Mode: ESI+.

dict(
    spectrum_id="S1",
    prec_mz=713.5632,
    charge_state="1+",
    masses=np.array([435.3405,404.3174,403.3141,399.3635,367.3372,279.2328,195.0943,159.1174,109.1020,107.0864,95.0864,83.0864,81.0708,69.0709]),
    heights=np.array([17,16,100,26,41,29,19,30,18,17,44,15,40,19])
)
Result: Low-mass fragments fit 109.1020 C8H13+, 107.0864 C8H11+, 95.0864 C7H11+, 83.0864 C6H11+, 81.0708 C6H9+, 69.0709 C5H9+. Formula: undetermined. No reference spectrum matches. Elutes at 937 s.

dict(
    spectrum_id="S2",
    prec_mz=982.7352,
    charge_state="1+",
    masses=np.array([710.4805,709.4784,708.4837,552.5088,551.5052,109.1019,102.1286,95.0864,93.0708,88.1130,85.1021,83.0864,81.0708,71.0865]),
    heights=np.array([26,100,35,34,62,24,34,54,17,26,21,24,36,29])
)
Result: Low-mass fragments fit 109.1019 C8H13+, 102.1286 C6H16N+, 95.0864 C7H11+, 93.0708 C7H9+, 88.1130 C5H14N+, 85.1021 C6H13+, 83.0864 C6H11+, 81.0708 C6H9+, 71.0865 C5H11+. Formula: undetermined. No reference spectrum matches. Elutes at 938 s.

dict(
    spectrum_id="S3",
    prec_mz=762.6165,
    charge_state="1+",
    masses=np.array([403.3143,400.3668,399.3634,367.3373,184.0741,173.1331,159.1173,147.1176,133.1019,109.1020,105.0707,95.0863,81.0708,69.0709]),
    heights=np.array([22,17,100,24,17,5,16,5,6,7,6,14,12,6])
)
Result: Low-mass fragments fit 147.1176 C11H15+, 133.1019 C10H13+, 109.1020 C8H13+, 105.0707 C8H9+, 95.0863 C7H11+, 81.0708 C6H9+, 69.0709 C5H9+. Formula: undetermined. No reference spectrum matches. Elutes at 938 s.

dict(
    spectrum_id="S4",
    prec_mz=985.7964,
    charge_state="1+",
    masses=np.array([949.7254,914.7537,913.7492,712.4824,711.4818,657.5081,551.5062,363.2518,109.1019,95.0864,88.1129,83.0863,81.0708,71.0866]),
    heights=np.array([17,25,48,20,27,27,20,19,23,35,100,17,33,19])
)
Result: Best ion formula, uncertain: C63H105N2O6+. Another ion of the same compound would help confirm this. Confidence 0.82. Elutes at 938 s.
Annotated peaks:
- 71.0866 C5H11+
- 81.0708 C6H9+
- 83.0863 C6H11+
- 88.1129 C5H14N+
- 95.0864 C7H11+
- 109.1019 C8H13+
- 363.2518 C17H35N2O6+
- 551.5062 C35H67O4+
- 657.5081 C43H65N2O3+
- 913.7492 C59H97N2O5+
- 914.7537 C59H98N2O5+•

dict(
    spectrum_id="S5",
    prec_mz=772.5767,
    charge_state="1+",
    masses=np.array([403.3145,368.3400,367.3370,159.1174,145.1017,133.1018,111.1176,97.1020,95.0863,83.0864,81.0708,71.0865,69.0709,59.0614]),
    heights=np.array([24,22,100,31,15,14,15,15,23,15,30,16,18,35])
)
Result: Low-mass fragments fit 159.1174 C12H15+, 145.1017 C11H13+, 133.1018 C10H13+, 111.1176 C8H15+, 97.1020 C7H13+, 95.0863 C7H11+, 83.0864 C6H11+, 81.0708 C6H9+, 71.0865 C5H11+, 69.0709 C5H9+, 59.0614 C2H7N2+. Formula: undetermined. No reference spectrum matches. Elutes at 938 s.

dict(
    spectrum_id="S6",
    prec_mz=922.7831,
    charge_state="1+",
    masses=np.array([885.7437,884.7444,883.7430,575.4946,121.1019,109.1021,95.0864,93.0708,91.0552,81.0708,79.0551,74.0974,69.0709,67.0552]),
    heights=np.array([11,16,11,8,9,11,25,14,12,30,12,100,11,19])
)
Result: Low-mass fragments fit 121.1019 C9H13+, 109.1021 C8H13+, 95.0864 C7H11+, 93.0708 C7H9+, 91.0552 C7H7+, 81.0708 C6H9+, 79.0551 C6H7+, 74.0974 C4H12N+, 69.0709 C5H9+, 67.0552 C5H7+. Formula: undetermined. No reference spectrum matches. Elutes at 939 s.

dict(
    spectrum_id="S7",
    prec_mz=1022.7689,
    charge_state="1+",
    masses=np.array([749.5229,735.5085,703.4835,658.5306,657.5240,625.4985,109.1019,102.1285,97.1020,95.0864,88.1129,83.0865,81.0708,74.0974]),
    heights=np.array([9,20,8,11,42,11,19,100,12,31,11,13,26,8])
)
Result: Low-mass fragments fit 109.1019 C8H13+, 102.1285 C6H16N+, 97.1020 C7H13+, 95.0864 C7H11+, 88.1129 C5H14N+, 83.0865 C6H11+, 81.0708 C6H9+, 74.0974 C4H12N+. Formula: undetermined. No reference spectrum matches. Elutes at 939 s.

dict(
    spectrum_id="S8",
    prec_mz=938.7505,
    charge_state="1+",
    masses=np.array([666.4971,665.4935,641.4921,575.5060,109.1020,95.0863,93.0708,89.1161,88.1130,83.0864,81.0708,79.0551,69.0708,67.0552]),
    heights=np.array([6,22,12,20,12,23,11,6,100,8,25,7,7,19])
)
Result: Best ion formula, uncertain: C58H100NO8+. Another ion of the same compound would help confirm this. Confidence 0.62. Elutes at 939 s.
Annotated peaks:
- 67.0552 C5H7+
- 69.0708 C5H9+
- 79.0551 C6H7+
- 81.0708 C6H9+
- 83.0864 C6H11+
- 88.1130 C5H14N+
- 93.0708 C7H9+
- 95.0863 C7H11+
- 109.1020 C8H13+
- 575.5060 C37H67O4+
- 641.4921 C36H67NO8+•
- 665.4935 C38H67NO8+•

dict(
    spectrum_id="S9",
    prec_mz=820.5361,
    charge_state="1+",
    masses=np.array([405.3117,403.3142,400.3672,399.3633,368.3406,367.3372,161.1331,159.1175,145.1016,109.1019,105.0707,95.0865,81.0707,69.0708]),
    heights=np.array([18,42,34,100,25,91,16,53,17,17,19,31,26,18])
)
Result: Low-mass fragments fit 161.1331 C12H17+, 159.1175 C12H15+, 109.1019 C8H13+, 105.0707 C8H9+, 95.0865 C7H11+, 81.0707 C6H9+, 69.0708 C5H9+. Formula: undetermined. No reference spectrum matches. Elutes at 939 s.

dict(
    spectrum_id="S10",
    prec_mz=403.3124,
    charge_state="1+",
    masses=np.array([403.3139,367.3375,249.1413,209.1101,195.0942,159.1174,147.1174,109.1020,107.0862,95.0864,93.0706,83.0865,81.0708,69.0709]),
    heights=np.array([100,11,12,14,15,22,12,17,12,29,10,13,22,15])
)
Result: Precursor loses HCl to 367.3375. Low-mass fragments fit 147.1174 C11H15+, 109.1020 C8H13+, 107.0862 C8H11+, 95.0864 C7H11+, 93.0706 C7H9+, 83.0865 C6H11+, 81.0708 C6H9+, 69.0709 C5H9+. Formula candidates: C28H39N2+ (score 0.20, explains 95%). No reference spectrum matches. Elutes at 939 s.

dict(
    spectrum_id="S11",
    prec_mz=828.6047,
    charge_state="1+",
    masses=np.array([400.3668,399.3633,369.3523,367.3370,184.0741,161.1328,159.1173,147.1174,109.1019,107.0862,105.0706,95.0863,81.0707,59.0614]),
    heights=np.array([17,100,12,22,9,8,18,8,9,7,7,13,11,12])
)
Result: Low-mass fragments fit 147.1174 C11H15+, 109.1019 C8H13+, 107.0862 C8H11+, 105.0706 C8H9+, 95.0863 C7H11+, 81.0707 C6H9+, 59.0614 C2H7N2+. Formula: undetermined. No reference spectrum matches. Elutes at 939 s.

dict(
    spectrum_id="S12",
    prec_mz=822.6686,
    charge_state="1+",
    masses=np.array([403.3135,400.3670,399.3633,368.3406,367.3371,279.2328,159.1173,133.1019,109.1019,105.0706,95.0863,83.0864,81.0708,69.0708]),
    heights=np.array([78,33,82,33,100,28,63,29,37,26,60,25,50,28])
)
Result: Low-mass fragments fit 133.1019 C10H13+, 109.1019 C8H13+, 105.0706 C8H9+, 95.0863 C7H11+, 83.0864 C6H11+, 81.0708 C6H9+, 69.0708 C5H9+. Formula: undetermined. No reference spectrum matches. Elutes at 939 s.

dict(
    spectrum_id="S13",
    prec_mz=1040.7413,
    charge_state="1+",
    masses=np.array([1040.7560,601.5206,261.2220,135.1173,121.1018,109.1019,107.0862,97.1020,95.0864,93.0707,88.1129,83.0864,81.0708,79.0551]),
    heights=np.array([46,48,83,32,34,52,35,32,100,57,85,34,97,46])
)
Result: Low-mass fragments fit 135.1173 C10H15+, 121.1018 C9H13+, 109.1019 C8H13+, 107.0862 C8H11+, 97.1020 C7H13+, 95.0864 C7H11+, 93.0707 C7H9+, 88.1129 C5H14N+, 83.0864 C6H11+, 81.0708 C6H9+, 79.0551 C6H7+. Formula: undetermined. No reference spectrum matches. Elutes at 940 s.

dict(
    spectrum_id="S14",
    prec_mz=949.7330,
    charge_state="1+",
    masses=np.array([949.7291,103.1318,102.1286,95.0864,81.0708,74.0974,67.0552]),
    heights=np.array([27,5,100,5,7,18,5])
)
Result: Best ion formula, uncertain: C61H98NaO6+. A better scan would help confirm this. Some main peaks are unassigned, so the spectrum may be mixed. Elutes at 940 s.

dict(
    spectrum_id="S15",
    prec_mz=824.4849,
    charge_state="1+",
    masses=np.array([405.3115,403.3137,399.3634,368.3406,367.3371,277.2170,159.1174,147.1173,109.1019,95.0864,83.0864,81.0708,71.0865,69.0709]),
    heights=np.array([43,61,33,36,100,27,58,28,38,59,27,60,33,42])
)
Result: Low-mass fragments fit 109.1019 C8H13+, 95.0864 C7H11+, 83.0864 C6H11+, 81.0708 C6H9+, 71.0865 C5H11+, 69.0709 C5H9+. Formula: undetermined. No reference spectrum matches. Elutes at 941 s.

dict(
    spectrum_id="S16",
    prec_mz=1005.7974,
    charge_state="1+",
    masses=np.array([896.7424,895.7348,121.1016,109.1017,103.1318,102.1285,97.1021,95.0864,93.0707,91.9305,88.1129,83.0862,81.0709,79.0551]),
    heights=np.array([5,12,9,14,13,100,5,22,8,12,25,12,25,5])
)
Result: Best ion formula, uncertain: C65H106NaO6+. Another ion of the same compound would help confirm this. Some main peaks are unassigned, so the spectrum may be mixed. Elutes at 941 s.

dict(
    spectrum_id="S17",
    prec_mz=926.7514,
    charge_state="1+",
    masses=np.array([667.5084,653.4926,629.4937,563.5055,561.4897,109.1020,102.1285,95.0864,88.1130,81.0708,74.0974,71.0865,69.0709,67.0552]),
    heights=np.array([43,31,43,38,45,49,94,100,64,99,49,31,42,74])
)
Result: Low-mass fragments fit 109.1020 C8H13+, 102.1285 C6H16N+, 95.0864 C7H11+, 88.1130 C5H14N+, 81.0708 C6H9+, 74.0974 C4H12N+, 71.0865 C5H11+, 69.0709 C5H9+, 67.0552 C5H7+. Formula: undetermined. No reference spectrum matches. Elutes at 941 s.

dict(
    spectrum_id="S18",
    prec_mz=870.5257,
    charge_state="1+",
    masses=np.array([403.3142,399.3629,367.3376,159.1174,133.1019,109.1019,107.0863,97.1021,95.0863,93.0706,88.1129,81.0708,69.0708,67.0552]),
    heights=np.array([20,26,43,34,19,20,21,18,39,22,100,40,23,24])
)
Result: Low-mass fragments fit 133.1019 C10H13+, 109.1019 C8H13+, 107.0863 C8H11+, 97.1021 C7H13+, 95.0863 C7H11+, 93.0706 C7H9+, 88.1129 C5H14N+, 81.0708 C6H9+, 69.0708 C5H9+, 67.0552 C5H7+. Formula: undetermined. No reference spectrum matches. Elutes at 942 s.

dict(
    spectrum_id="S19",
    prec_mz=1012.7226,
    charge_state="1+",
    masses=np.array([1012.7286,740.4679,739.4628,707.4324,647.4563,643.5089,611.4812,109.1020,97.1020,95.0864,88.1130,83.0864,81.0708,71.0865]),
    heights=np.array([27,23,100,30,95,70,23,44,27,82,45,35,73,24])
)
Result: Low-mass fragments fit 109.1020 C8H13+, 97.1020 C7H13+, 95.0864 C7H11+, 88.1130 C5H14N+, 83.0864 C6H11+, 81.0708 C6H9+, 71.0865 C5H11+. Formula: undetermined. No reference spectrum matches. Elutes at 942 s.

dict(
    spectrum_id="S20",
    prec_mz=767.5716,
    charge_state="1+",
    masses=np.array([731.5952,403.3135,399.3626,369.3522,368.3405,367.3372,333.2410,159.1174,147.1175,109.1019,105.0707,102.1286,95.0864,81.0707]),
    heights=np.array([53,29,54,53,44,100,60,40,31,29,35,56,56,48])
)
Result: Precursor loses HCl to 731.5952. Low-mass fragments fit 147.1175 C11H15+, 109.1019 C8H13+, 105.0707 C8H9+, 102.1286 C6H16N+, 95.0864 C7H11+, 81.0707 C6H9+. Formula: undetermined. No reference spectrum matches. Elutes at 942 s.

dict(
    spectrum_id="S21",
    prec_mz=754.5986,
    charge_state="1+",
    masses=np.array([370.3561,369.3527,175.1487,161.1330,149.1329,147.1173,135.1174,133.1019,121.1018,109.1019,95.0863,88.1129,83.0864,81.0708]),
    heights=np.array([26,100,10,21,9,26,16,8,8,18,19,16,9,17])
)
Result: Formula candidates: C47H80NO6+ (score 0.55, explains 93%). If C47H80NO6+: fragment formulas: 369.3527 C27H45+, 175.1487 C13H19+, 161.1330 C12H17+, 149.1329 C11H17+, 147.1173 C11H15+, 135.1174 C10H15+, 133.1019 C10H13+, 121.1018 C9H13+, 109.1019 C8H13+, 95.0863 C7H11+, 83.0864 C6H11+, 81.0708 C6H9+. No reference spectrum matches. Elutes at 942 s.

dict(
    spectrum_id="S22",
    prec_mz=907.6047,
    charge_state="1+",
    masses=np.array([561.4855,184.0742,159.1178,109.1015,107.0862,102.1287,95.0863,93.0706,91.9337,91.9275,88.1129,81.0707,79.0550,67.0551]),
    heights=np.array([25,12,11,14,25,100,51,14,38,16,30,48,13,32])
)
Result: Low-mass fragments fit 159.1178 C12H15+, 109.1015 C8H13+, 107.0862 C8H11+, 102.1287 C6H16N+, 95.0863 C7H11+, 93.0706 C7H9+, 88.1129 C5H14N+, 81.0707 C6H9+, 79.0550 C6H7+, 67.0551 C5H7+. Formula: undetermined. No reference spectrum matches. Elutes at 943 s.

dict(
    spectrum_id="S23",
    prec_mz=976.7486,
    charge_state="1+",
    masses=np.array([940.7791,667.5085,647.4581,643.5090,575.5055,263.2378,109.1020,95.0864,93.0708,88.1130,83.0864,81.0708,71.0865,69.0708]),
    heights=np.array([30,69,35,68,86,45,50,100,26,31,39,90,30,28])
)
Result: Precursor loses HCl to 940.7791. Low-mass fragments fit 109.1020 C8H13+, 95.0864 C7H11+, 93.0708 C7H9+, 88.1130 C5H14N+, 83.0864 C6H11+, 81.0708 C6H9+, 71.0865 C5H11+, 69.0708 C5H9+. Formula: undetermined. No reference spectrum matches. Elutes at 943 s.

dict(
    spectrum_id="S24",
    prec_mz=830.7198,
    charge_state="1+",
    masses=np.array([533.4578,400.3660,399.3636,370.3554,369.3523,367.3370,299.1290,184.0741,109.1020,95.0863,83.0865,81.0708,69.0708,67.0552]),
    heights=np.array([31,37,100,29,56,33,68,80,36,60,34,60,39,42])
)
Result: Low-mass fragments fit 109.1020 C8H13+, 95.0863 C7H11+, 83.0865 C6H11+, 81.0708 C6H9+, 69.0708 C5H9+, 67.0552 C5H7+. Formula: undetermined. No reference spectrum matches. Elutes at 943 s.

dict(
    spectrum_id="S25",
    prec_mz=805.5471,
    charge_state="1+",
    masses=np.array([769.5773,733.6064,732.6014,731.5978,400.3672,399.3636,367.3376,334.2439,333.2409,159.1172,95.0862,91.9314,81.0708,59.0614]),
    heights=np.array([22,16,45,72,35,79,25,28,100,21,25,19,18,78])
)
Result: Precursor loses HCl to 769.5773. Low-mass fragments fit 95.0862 C7H11+, 81.0708 C6H9+, 59.0614 C2H7N2+. Formula: undetermined. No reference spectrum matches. Elutes at 944 s.

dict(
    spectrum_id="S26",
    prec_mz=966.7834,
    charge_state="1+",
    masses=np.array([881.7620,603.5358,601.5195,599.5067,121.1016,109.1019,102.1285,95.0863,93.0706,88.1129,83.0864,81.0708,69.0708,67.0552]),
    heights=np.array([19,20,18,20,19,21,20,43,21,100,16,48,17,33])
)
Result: Low-mass fragments fit 121.1016 C9H13+, 109.1019 C8H13+, 102.1285 C6H16N+, 95.0863 C7H11+, 93.0706 C7H9+, 88.1129 C5H14N+, 83.0864 C6H11+, 81.0708 C6H9+, 69.0708 C5H9+, 67.0552 C5H7+. Formula: undetermined. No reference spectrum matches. Elutes at 944 s.

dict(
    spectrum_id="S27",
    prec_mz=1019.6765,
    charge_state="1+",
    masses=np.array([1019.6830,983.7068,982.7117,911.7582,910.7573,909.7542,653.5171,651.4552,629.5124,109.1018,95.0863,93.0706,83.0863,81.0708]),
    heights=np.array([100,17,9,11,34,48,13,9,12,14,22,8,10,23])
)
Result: Precursor loses HCl to 983.7068. Low-mass fragments fit 109.1018 C8H13+, 95.0863 C7H11+, 93.0706 C7H9+, 83.0863 C6H11+, 81.0708 C6H9+. Formula: undetermined. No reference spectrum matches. Elutes at 944 s.

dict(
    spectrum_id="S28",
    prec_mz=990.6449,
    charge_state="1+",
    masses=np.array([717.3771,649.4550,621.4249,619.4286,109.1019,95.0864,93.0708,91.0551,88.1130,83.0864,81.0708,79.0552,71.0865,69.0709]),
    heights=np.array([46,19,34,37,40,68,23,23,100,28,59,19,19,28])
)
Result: Low-mass fragments fit 109.1019 C8H13+, 95.0864 C7H11+, 93.0708 C7H9+, 91.0551 C7H7+, 88.1130 C5H14N+, 83.0864 C6H11+, 81.0708 C6H9+, 79.0552 C6H7+, 71.0865 C5H11+, 69.0709 C5H9+. Often a marker: 91.0551 (benzyl or tropylium); isomers are possible. Formula: undetermined. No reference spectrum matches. Elutes at 944 s.

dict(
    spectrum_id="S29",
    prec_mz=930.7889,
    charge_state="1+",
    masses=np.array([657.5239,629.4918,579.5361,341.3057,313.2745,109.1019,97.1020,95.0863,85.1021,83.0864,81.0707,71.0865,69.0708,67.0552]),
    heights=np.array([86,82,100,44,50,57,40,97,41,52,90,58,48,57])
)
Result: Low-mass fragments fit 109.1019 C8H13+, 97.1020 C7H13+, 95.0863 C7H11+, 85.1021 C6H13+, 83.0864 C6H11+, 81.0707 C6H9+, 71.0865 C5H11+, 69.0708 C5H9+, 67.0552 C5H7+. Formula: undetermined. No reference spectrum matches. Elutes at 945 s.

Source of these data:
Organism: Homo sapiens
Instrument: Q-Exactive
Preparation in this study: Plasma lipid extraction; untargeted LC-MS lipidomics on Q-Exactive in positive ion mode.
Method: positive mode LC-MS, Q-Exactive
Clinical group: early-stage lung cancer
Material: plasma
Dataset: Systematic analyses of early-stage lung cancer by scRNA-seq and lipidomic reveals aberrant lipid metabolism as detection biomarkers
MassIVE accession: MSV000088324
